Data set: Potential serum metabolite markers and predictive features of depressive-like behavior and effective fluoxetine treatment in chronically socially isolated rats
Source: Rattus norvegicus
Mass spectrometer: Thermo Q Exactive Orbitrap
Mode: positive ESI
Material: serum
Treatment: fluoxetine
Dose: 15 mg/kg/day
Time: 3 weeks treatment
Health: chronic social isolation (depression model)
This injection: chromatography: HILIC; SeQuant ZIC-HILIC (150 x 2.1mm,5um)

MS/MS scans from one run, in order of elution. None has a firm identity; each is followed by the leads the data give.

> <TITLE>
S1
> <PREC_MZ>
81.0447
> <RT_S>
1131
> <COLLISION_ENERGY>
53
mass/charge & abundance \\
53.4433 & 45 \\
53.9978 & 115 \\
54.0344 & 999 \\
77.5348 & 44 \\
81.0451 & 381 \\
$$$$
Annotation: Mass differences fit HCN to 54.0344. Likely formula C4H4N2 ([M+H]+, ion C4H5N2+).
Chance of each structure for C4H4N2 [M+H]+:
- Pyrimidine, c1cncnc1 (0.29)
- Pyridazine, c1ccnnc1 (0.07)
- Pyrazine, c1cnccn1 (0.07)
- none of these (0.57)

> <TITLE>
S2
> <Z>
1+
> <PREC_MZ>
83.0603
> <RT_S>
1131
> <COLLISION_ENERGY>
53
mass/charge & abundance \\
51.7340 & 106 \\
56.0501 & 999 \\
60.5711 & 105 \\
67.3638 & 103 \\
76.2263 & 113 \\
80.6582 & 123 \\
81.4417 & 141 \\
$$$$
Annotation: Mass differences fit HCN to 56.0501. Likely formula C4H6N2 ([M+H]+, ion C4H7N2+). A better scan would help confirm this.
Chance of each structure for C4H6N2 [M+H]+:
- Fomepizole, Cc1cn[nH]c1 (0.24)
- 4-methylimidazole, Cc1cnc[nH]1 (0.04)
- none of these (0.72)

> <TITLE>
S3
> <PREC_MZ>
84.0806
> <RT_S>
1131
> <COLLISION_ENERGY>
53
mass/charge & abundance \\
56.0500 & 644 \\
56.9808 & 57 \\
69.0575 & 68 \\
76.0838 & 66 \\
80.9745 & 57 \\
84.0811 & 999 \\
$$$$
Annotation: Mass differences fit C2H4 to 56.0500. Likely formula C5H9N ([M+H]+, ion C5H10N+). The spectrum may be mixed.
Chance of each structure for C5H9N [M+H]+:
- Pentanenitrile, CCCCC#N (0.24)
- 1-methyl-1-azaspiro[2.2]pentane, CN1CC12CC2 (0.07)
- 2-Methylbutyronitrile, CCC(C)C#N (0.04)
- none of these (0.65)

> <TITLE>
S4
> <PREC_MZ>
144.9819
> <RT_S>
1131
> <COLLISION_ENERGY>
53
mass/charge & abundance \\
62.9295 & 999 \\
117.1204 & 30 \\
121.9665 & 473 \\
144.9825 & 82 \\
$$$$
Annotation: Likely inorganic or metal-containing ion. A better scan would help confirm this.

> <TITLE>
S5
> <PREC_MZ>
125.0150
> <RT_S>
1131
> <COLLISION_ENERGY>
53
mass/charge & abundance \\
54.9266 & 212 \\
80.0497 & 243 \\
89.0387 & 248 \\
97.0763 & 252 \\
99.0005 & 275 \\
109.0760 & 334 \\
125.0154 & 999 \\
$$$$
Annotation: Mass differences fit HCl to 89.0387. Composition C7H6Cl+; not identified further. A better scan would help confirm this.

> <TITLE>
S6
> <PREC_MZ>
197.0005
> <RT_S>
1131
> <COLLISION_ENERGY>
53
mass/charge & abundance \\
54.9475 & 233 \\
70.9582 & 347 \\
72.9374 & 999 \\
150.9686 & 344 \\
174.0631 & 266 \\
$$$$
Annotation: Likely inorganic or metal-containing ion.

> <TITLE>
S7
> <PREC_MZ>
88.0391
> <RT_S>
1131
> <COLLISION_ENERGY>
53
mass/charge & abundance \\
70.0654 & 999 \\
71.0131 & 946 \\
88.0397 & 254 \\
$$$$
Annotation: Mass differences fit NH3 to 71.0131. Composition C3H6NO2+; not identified further. The spectrum may be mixed.

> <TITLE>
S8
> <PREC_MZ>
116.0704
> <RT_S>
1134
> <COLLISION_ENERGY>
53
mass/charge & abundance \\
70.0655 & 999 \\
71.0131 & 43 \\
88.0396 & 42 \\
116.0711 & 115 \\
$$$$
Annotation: Mass differences fit CH2O2 to 70.0655. Likely formula C5H9NO2 ([M+H]+, ion C5H10NO2+). Likely class: Carboxylic acids and derivatives.
Chance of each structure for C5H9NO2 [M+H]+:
- Proline, O=C(O)C1CCCN1 (0.34)
- none of these (0.66)
